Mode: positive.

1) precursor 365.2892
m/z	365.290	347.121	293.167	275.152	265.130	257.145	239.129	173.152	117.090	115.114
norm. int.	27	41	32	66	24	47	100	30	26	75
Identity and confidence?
Best ion formula, uncertain: C19H41O6+. A better scan would help confirm this. Much of the strong signal is not assigned to this ion. Elutes at 5.3 min.

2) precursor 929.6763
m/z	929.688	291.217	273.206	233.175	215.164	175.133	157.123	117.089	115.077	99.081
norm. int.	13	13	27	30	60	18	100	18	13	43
assignment	C48H97O16+ precursor	C15H31O5+	C15H29O4+	C12H25O4+	C12H23O3+	C9H19O3+	C9H17O2+	-	C6H11O2+	C6H11O+
Best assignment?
Best ion formula, uncertain: C48H97O16+. Elutes at 7.5 min.

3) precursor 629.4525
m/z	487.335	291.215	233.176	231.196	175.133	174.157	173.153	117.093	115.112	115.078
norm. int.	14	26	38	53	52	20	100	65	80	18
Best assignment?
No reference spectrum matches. No confident formula. Fragments with one fitting formula: 117.093 C6H13O2+. Elutes at 9.0 min.

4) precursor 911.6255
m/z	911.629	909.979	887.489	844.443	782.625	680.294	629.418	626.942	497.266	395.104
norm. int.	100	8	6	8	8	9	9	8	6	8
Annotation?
Composition C45H92NaO16+; not identified further. Another ion of the same compound would help confirm this. Elutes at 6.4 min.

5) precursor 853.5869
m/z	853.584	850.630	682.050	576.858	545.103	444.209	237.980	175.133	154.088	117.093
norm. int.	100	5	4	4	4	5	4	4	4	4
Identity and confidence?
Best ion formula, uncertain: C42H86NaO15+. Another ion of the same compound would help confirm this. Elutes at 6.1 min.

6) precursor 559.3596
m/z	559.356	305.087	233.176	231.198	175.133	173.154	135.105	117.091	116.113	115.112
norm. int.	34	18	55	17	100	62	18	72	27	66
assignment	C26H56O10P+ precursor	-	C12H25O4+	C13H27O3+	C9H19O3+	C10H21O2+	-	C6H13O2+	-	C7H15O+
Which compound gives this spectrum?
Best ion formula, uncertain: C26H56O10P+. Elutes at 8.4 min.
Structure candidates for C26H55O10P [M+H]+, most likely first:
- 0.38 CCCCOCC(C)OCC(C)OCC(C)OP(=O)(O)OC(C)COC(C)COC(C)COCCCC
- 0.62 something else

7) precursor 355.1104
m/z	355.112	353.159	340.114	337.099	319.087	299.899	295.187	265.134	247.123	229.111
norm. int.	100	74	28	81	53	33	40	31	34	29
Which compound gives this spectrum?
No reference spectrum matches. No confident formula. Losses from the precursor: H2O to 337.099, 2 H2O to 319.087. Elutes at 4.7 min.

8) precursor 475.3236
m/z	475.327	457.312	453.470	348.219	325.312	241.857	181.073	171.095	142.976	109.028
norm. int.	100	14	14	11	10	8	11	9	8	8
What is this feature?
Best ion formula, uncertain: C24H44N4NaO4+. Another ion of the same compound would help confirm this. Elutes at 3.0 min.

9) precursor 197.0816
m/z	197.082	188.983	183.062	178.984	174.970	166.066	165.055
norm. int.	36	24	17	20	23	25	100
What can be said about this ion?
[M+H]+ of C10H12O4; a weak lead is Methyl beta-orcinolcarboxylate, COC(=O)c1c(C)cc(O)c(C)c1O or something close to it. Elutes at 4.4 min.

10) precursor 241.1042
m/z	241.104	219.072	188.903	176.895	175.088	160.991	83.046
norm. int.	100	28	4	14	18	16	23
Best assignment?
Best ion formula, uncertain: C10H18NaO5+. Another ion of the same compound would help confirm this. Elutes at 3.2 min.

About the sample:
Source: Homo sapiens
MS platform: maXis
Sample metadata: clinical group: healthy; method: reverse phase C18, positive ESI, Maxis Impact II; time: Week 6; material: skin swab, armpit
Data set: Lululemon clothes study
Repository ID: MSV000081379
